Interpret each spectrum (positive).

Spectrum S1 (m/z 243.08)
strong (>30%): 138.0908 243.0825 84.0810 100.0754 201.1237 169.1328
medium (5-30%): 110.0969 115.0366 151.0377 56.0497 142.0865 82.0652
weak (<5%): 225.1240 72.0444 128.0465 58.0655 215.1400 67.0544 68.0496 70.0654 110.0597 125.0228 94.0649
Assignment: Small ions: 142.0865 C7H12NO2+, 110.0969 C7H12N+, 100.0754 C5H10NO+, 84.0810 C5H10N+, 82.0652 C5H8N+, 56.0497 C3H6N+. RT = 460 s

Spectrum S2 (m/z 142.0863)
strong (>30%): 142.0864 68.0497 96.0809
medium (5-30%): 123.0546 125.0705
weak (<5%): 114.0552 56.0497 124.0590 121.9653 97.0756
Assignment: Small ions: 114.0552 C5H8NO2+, 97.0756 C5H9N2+, 96.0809 C6H10N+, 68.0497 C4H6N+, 56.0497 C3H6N+. RT = 461 s

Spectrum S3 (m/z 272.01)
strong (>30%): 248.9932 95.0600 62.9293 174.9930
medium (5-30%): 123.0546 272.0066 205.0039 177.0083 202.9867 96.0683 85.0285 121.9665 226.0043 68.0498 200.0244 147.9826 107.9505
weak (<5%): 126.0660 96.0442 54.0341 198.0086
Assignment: Small ions: 68.0498 C4H6N+. RT = 461 s

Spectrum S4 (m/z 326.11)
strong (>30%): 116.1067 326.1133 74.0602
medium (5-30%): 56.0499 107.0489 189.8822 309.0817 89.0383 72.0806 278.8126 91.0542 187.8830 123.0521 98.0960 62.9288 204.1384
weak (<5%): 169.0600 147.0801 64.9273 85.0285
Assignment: Small ions: 116.1067 C6H14NO+, 107.0489 C7H7O+, 98.0960 C6H12N+, 91.0542 C7H7+, 89.0383 C7H5+, 74.0602 C3H8NO+, 72.0806 C4H10N+, 56.0499 C3H6N+. RT = 461 s

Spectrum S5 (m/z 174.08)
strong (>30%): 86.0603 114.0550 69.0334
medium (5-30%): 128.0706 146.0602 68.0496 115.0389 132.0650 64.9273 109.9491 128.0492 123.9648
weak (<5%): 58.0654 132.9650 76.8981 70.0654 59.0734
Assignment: Small ions: 128.0492 C9H6N+, 68.0496 C4H6N+. RT = 462 s

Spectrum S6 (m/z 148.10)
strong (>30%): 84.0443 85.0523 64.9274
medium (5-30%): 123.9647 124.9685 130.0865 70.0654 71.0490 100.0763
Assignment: No annotation. RT = 462 s

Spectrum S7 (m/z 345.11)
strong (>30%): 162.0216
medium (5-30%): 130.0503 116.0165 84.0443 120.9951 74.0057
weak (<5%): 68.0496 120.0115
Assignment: Small ions: 130.0503 C5H8NO3+, 84.0443 C4H6NO+. RT = 462 s

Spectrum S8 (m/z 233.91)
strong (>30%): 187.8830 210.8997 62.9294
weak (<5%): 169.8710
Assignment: Reads as inorganic or metal-containing ion. Estimated probability 0.80. RT = 462 s

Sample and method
Organism or sample type: Homo sapiens
Acquired on: Q Exactive
Method: pHILIC, Q Exactive, positive mode MS/MS
Extract: chloroform/methanol/water (1:3:1)
Smoking: ExSmoker
Material: urine
Clinical group: resistant hypertension patients
Title: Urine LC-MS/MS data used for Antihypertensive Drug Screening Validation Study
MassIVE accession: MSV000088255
